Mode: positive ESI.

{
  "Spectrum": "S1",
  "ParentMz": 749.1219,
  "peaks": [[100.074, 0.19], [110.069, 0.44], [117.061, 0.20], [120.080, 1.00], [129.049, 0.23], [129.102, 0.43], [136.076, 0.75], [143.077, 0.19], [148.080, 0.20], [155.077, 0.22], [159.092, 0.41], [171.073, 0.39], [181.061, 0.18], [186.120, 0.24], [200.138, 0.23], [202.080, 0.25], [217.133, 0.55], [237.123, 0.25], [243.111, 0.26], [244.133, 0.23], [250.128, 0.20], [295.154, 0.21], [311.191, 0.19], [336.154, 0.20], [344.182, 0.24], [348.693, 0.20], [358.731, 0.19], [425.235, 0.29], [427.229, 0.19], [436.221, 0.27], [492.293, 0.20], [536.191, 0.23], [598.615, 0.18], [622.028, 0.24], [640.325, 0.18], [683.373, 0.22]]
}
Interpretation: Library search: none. No confident formula. Low-mass fragments fit 136.076 C8H10NO+, 120.080 C8H10N+. tR 347 s.

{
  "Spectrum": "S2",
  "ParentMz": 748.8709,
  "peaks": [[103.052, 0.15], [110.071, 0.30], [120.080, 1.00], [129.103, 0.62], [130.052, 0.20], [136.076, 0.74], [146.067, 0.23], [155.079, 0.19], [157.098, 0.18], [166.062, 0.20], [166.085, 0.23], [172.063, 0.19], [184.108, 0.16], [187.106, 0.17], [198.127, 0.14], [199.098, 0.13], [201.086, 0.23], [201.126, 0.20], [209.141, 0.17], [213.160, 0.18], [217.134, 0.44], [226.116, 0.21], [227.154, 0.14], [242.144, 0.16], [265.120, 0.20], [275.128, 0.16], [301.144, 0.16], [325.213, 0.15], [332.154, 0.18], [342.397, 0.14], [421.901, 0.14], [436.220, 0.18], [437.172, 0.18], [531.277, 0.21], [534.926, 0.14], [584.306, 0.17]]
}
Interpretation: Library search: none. No confident formula. Low-mass fragments fit 129.103 C6H13N2O+, 120.080 C8H10N+. tR 349 s.

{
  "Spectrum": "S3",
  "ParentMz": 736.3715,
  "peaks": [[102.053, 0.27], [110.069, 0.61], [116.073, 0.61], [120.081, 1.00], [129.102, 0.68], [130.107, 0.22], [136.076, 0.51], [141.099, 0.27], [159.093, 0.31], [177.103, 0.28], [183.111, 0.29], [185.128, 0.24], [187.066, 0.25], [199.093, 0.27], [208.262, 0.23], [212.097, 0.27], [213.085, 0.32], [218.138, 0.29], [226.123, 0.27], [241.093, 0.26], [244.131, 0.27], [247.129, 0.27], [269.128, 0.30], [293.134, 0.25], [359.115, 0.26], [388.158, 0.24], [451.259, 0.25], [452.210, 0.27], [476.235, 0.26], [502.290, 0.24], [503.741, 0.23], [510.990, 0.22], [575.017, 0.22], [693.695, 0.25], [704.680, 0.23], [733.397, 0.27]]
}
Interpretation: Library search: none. No confident formula. Low-mass fragments fit 136.076 C8H10NO+, 120.081 C8H10N+. tR 356 s.

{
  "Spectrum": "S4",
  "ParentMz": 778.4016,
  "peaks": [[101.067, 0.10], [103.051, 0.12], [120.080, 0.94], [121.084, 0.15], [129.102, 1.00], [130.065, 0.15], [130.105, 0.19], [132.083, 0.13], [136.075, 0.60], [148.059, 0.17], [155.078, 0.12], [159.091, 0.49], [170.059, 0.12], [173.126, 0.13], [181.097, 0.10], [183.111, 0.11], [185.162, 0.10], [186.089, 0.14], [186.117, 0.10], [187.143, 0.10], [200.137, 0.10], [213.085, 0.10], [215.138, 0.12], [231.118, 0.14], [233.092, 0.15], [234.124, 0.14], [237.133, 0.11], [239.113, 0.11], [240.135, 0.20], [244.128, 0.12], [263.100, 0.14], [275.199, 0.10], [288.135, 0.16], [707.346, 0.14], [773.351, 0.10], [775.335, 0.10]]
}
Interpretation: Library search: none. No confident formula. Low-mass fragments fit 130.065 C9H8N+, 120.080 C8H10N+. tR 361 s.

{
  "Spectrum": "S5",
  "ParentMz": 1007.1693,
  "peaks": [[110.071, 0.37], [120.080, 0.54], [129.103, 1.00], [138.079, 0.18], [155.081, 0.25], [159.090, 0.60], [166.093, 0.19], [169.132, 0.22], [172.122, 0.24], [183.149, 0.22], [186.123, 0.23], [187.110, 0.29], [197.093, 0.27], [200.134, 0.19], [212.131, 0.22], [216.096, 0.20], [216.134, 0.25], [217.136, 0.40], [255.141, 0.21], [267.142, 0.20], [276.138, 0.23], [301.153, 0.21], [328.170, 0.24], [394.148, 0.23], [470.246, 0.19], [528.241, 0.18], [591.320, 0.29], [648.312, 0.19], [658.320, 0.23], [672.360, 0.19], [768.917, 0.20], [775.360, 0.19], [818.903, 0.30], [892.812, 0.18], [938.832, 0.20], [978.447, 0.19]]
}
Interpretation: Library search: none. No confident formula. Low-mass fragments fit 129.103 C6H13N2O+, 120.080 C8H10N+. tR 365 s.

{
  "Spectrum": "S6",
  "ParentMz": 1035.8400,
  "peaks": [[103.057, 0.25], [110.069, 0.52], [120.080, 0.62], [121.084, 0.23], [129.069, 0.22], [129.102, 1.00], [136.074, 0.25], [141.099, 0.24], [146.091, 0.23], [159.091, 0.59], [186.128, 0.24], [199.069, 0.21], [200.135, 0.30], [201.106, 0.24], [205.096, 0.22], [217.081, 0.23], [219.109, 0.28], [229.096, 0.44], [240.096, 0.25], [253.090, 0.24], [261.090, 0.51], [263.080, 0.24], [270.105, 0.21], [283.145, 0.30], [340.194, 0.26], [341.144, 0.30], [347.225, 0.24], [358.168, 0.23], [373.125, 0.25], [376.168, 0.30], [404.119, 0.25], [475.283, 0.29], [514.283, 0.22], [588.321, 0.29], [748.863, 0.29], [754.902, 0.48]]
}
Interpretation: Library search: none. No confident formula. Low-mass fragments fit 146.091 C5H12N3O2+, 129.069 C10H9+, 120.080 C8H10N+. tR 380 s.

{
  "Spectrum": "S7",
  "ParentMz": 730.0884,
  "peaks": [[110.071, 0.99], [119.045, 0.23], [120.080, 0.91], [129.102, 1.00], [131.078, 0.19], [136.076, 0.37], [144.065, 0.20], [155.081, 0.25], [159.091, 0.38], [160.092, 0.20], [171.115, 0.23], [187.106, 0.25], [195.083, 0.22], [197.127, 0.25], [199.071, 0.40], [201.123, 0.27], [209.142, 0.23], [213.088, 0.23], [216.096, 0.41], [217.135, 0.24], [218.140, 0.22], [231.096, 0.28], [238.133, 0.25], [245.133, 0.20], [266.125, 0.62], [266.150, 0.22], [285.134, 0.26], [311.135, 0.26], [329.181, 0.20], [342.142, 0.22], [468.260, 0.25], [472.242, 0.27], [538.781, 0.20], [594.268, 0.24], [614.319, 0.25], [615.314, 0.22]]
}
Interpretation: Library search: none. No confident formula. Low-mass fragments fit 144.065 C6H10NO3+, 120.080 C8H10N+. tR 383 s.

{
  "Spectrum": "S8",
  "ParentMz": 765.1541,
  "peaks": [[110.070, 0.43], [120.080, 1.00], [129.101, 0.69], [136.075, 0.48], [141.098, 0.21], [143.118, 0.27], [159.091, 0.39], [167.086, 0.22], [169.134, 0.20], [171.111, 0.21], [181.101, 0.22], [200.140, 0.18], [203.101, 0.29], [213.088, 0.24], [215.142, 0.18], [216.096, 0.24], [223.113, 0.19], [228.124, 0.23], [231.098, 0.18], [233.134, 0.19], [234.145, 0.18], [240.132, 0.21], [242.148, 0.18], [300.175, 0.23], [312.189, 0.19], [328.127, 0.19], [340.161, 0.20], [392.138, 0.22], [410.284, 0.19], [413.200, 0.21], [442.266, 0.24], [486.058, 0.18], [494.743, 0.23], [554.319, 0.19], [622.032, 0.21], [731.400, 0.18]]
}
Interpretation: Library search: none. No confident formula. Low-mass fragments fit 169.134 C9H17N2O+, 143.118 C7H15N2O+, 120.080 C8H10N+. tR 390 s.

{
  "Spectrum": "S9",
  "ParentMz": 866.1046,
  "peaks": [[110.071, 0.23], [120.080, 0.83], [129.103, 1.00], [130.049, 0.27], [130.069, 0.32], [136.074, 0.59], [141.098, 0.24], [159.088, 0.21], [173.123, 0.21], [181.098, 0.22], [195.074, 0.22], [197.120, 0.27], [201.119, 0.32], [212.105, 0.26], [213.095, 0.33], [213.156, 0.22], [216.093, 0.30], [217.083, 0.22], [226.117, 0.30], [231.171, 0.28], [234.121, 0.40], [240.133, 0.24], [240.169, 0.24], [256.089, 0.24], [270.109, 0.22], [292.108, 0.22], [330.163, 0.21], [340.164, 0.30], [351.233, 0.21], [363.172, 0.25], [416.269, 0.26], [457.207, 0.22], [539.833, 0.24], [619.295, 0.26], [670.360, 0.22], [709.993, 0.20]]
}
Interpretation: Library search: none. No confident formula. Low-mass fragments fit 130.049 C5H8NO3+, 129.103 C6H13N2O+, 120.080 C8H10N+. tR 390 s.

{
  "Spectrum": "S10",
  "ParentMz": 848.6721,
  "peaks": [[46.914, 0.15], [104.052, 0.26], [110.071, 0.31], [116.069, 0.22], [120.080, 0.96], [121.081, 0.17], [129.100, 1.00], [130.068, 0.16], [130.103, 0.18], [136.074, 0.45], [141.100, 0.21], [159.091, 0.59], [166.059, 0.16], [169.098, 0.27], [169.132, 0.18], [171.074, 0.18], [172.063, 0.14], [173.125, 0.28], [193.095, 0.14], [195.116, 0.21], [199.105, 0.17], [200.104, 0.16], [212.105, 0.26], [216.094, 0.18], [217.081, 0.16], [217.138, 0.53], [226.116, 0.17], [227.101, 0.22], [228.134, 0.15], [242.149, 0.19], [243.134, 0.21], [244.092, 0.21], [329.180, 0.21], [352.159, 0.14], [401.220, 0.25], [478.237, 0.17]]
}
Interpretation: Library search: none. No confident formula. Low-mass fragments fit 120.080 C8H10N+, 116.069 C5H10NO2+. tR 402 s.

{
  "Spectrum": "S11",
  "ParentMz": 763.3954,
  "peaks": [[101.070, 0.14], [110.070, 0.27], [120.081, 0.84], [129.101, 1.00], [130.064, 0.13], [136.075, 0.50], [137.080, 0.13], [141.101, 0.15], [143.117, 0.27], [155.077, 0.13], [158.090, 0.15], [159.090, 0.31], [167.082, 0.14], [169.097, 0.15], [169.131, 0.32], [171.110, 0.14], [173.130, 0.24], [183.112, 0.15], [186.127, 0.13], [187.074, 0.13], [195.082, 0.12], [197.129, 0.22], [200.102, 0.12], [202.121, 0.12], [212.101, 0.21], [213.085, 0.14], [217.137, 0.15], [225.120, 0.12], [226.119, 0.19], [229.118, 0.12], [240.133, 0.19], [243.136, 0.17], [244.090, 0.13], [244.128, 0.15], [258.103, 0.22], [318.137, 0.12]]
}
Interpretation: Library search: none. No confident formula. Low-mass fragments fit 120.081 C8H10N+, 101.070 C4H9N2O+. tR 403 s.

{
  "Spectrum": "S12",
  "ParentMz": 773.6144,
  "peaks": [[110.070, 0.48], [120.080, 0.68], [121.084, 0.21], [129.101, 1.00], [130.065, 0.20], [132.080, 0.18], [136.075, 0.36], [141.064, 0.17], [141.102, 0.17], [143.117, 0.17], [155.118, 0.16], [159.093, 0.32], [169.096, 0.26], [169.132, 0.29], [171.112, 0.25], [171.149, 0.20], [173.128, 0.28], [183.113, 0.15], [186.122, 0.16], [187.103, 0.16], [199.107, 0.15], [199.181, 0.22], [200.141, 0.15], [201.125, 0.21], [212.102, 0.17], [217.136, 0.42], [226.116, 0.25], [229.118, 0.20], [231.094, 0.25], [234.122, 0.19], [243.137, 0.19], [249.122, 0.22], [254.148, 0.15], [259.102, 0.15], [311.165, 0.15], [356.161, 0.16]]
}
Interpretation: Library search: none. No confident formula. Low-mass fragments fit 130.065 C9H8N+, 120.080 C8H10N+. tR 404 s.

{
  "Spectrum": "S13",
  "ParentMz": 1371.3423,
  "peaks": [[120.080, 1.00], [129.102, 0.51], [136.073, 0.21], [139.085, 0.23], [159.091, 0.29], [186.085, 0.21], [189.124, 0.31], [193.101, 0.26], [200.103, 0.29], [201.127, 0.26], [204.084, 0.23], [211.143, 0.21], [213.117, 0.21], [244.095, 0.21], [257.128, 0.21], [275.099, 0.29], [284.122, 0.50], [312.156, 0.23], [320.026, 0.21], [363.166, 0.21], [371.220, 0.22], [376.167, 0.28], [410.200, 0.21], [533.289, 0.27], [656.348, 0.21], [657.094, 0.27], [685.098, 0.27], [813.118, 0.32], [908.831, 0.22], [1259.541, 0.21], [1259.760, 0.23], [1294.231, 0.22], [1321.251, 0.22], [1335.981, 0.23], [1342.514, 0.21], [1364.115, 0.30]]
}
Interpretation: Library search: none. No confident formula. Low-mass fragments fit 129.102 C6H13N2O+, 120.080 C8H10N+. tR 405 s.

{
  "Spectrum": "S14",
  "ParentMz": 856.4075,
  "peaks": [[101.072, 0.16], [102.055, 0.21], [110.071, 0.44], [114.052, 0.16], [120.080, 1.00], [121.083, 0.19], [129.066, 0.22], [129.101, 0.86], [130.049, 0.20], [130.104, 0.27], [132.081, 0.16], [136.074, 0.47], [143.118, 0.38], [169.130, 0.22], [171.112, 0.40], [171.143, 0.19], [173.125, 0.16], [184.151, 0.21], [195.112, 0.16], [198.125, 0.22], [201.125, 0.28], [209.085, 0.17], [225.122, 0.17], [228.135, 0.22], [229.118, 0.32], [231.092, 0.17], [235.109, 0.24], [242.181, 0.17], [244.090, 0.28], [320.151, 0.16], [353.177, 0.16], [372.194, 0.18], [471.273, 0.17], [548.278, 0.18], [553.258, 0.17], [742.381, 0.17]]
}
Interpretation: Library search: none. No confident formula. Low-mass fragments fit 132.081 C9H10N+, 130.049 C5H8NO3+, 120.080 C8H10N+, 102.055 C4H8NO2+. tR 408 s.

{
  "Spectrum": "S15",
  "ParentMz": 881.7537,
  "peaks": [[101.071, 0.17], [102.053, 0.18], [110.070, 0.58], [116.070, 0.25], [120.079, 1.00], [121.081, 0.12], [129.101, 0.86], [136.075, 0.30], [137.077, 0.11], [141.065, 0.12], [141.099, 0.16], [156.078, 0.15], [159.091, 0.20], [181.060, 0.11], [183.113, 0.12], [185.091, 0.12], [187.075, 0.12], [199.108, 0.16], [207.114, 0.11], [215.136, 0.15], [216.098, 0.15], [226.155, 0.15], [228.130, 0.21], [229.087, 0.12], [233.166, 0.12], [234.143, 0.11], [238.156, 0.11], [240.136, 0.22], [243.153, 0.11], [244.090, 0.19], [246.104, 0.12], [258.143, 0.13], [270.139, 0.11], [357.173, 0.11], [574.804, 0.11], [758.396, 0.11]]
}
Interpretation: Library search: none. No confident formula. Low-mass fragments fit 116.070 C5H10NO2+, 102.053 C4H8NO2+, 101.071 C4H9N2O+. tR 409 s.

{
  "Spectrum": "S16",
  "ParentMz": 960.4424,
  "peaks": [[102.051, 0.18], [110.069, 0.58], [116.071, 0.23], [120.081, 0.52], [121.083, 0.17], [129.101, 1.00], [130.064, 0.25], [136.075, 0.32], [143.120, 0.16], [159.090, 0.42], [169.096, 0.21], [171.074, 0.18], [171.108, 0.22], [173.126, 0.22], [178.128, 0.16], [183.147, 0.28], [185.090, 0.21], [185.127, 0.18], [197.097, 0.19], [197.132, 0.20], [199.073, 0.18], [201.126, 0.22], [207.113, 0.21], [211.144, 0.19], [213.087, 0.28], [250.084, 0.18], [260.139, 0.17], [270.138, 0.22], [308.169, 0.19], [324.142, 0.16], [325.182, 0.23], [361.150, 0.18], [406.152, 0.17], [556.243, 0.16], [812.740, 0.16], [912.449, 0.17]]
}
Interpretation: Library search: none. No confident formula. Low-mass fragments fit 120.081 C8H10N+, 116.071 C5H10NO2+. tR 409 s.

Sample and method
Sample origin: Homo sapiens
MS platform: maXis
Preparation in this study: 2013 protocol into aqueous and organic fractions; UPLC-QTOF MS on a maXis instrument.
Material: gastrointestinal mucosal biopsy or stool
Method: aqueous extract, maXis
Study: Human dataset
Keywords: Human, Gastrointestinal tract
MassIVE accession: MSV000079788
